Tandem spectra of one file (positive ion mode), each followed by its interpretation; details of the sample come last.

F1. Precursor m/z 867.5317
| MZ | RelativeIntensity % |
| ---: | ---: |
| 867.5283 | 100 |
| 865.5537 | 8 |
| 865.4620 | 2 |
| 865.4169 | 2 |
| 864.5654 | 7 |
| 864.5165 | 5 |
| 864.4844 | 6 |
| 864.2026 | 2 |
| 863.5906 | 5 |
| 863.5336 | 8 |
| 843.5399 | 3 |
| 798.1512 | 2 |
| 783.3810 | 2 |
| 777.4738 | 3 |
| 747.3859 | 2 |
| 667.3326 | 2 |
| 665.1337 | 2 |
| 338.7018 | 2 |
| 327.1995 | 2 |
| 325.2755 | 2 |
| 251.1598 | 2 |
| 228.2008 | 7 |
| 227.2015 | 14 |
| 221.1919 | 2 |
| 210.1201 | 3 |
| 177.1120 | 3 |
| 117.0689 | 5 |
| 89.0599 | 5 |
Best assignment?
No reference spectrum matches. No formula scored well. Small ions: 117.0689 C9H9+, 89.0599 C4H9O2+. Retention time: 6.6 min.

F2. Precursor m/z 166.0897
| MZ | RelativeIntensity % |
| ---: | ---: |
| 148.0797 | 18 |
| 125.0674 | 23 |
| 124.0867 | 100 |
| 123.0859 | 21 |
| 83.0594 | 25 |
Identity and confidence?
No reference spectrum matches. No formula scored well. Losses from the precursor: H2O to 148.0797. Retention time: 7.9 min.

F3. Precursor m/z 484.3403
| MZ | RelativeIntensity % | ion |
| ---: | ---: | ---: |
| 484.3337 | 17 |  |
| 482.7530 | 9 |  |
| 482.2719 | 11 |  |
| 481.2684 | 8 |  |
| 466.3369 | 39 |  |
| 449.3225 | 54 |  |
| 448.3198 | 100 | C30H42NO2+ |
| 441.1955 | 7 |  |
| 385.1777 | 12 |  |
| 354.2050 | 7 | C22H28NO3+ |
| 340.2746 | 18 | C24H36O+• |
| 339.2657 | 54 | C24H35O+ |
| 328.2278 | 9 | C21H30NO2+ |
| 313.0905 | 8 |  |
| 245.1620 | 7 |  |
| 232.1344 | 10 |  |
| 227.1970 | 9 |  |
| 216.1450 | 8 |  |
| 215.1809 | 12 |  |
| 192.1017 | 19 | C11H14NO2+ |
| 189.1645 | 10 | C14H21+ |
| 189.1225 | 8 |  |
| 149.1325 | 13 | C11H17+ |
| 136.0404 | 9 |  |
| 135.1177 | 9 |  |
| 134.1011 | 8 |  |
| 119.0846 | 8 | C9H11+ |
| 110.0613 | 7 |  |
Annotation?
Ion formula probably C30H46NO4+. (p = 0.55). Retention time: 6.1 min.

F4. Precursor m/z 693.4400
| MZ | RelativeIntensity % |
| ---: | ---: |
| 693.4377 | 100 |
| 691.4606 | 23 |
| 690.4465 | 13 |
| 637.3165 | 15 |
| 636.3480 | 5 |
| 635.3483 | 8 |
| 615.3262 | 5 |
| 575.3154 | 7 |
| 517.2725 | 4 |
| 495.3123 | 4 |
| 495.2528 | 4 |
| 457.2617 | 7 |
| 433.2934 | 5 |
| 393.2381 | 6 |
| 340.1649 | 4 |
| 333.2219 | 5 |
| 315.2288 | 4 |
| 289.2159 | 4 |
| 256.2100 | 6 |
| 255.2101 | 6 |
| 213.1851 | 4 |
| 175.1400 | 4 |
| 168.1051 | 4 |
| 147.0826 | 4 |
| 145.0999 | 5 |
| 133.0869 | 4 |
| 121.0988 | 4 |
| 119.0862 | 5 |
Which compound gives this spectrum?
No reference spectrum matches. No formula scored well. Small ions: 119.0862 C9H11+. Retention time: 6.0 min.

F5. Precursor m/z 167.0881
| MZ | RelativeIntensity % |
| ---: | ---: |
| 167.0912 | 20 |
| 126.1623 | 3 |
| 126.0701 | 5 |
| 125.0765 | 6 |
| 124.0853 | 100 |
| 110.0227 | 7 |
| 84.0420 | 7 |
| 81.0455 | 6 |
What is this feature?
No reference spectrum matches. No formula scored well. Retention time: 10.0 min.

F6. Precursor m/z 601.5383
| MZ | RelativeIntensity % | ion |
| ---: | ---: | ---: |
| 599.8804 | 16 |  |
| 599.4445 | 9 |  |
| 599.3730 | 8 |  |
| 599.3124 | 9 |  |
| 598.3666 | 7 |  |
| 594.4504 | 8 |  |
| 543.3403 | 10 |  |
| 472.7804 | 8 |  |
| 451.2236 | 7 |  |
| 330.7387 | 9 |  |
| 314.9292 | 12 |  |
| 284.2620 | 30 |  |
| 283.2618 | 100 | C18H35O2+ |
| 265.2530 | 22 | C18H33O+ |
| 265.1743 | 10 |  |
| 247.2422 | 9 | C18H31+ |
| 227.1977 | 11 |  |
| 221.1797 | 8 |  |
| 181.1064 | 8 | C7H17O5+ |
| 177.1645 | 11 | C13H21+ |
| 165.0916 | 11 | C10H13O2+ |
| 153.1183 | 9 |  |
| 144.0730 | 8 |  |
| 135.1194 | 11 |  |
| 135.0994 | 7 |  |
| 133.0850 | 8 |  |
| 127.1448 | 7 |  |
| 89.0583 | 13 |  |
What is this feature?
Ion formula probably C36H73O6+. (p = 0.80). Retention time: 6.5 min.

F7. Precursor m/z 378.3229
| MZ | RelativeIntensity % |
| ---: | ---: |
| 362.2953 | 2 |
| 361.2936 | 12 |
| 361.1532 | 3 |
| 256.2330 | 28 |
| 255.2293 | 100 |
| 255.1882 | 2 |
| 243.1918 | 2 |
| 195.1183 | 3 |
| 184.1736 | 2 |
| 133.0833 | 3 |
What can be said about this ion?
C20H44NO5+; most likely C20H40O5 as [M+NH4]+. No structure assigned. Some main peaks are unassigned, so the spectrum may be mixed. Retention time: 7.0 min.

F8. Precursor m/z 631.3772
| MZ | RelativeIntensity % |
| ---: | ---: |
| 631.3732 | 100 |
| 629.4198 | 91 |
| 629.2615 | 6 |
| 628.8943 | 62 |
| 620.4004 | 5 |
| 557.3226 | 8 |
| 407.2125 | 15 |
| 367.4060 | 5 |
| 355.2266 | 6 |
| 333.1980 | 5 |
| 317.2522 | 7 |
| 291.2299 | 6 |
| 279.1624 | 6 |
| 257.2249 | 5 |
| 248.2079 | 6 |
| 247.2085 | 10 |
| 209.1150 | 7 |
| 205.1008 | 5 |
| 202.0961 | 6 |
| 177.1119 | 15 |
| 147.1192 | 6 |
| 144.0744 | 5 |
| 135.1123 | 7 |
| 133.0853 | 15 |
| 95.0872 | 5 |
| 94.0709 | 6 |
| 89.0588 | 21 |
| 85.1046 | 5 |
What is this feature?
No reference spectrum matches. No formula scored well. Small ions: 135.1123 C5H15N2O2+, 89.0588 C4H9O2+. Retention time: 6.6 min.

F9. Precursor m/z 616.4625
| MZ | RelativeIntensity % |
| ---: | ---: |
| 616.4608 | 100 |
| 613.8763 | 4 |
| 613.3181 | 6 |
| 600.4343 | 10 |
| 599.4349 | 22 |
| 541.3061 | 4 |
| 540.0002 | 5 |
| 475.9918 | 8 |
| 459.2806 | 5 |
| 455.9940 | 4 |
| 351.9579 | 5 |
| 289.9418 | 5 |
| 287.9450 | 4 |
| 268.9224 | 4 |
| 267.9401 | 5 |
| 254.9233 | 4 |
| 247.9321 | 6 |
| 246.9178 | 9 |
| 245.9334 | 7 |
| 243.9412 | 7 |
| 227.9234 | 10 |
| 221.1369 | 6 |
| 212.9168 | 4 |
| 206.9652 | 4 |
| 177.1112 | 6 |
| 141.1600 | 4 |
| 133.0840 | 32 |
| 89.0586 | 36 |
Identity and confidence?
Ion formula probably C30H66NO11+. Retention time: 5.9 min.

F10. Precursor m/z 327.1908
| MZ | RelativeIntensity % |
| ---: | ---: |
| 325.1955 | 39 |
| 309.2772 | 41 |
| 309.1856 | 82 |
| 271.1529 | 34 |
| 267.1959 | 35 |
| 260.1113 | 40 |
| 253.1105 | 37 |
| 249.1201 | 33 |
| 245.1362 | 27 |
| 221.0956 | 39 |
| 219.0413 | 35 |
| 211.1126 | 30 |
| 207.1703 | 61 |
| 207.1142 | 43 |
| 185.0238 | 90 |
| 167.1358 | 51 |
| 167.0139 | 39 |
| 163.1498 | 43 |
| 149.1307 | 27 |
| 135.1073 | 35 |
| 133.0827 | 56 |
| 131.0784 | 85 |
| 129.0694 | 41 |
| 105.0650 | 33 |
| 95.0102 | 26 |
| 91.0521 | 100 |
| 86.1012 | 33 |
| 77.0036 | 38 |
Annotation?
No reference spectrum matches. No formula scored well. Small ions: 129.0694 C10H9+, 105.0650 C3H9N2O2+. Retention time: 5.6 min.

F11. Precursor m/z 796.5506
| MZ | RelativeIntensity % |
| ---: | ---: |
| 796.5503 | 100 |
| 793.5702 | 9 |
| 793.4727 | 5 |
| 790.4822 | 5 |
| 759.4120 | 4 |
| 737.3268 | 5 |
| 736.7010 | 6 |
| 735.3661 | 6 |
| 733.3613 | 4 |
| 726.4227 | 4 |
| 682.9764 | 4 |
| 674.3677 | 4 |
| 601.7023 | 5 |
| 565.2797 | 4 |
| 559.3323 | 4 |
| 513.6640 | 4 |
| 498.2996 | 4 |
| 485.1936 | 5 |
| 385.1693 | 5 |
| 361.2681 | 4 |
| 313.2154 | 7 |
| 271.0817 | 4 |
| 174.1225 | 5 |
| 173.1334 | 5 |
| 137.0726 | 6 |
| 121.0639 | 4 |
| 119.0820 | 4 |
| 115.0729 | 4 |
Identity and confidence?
Ion formula probably C42H80NNaO9P+. Another ion of the same compound would help confirm this. Retention time: 5.9 min.

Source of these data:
Organism or sample type: Homo sapiens
Acquired on: maXis
Preparation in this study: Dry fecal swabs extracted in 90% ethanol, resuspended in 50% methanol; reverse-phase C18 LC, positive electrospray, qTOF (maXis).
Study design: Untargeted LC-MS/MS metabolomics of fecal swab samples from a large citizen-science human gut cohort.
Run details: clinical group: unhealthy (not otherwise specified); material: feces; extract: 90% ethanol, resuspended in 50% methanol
Data set: AmericanGut3K dataset
Tags: Fecal
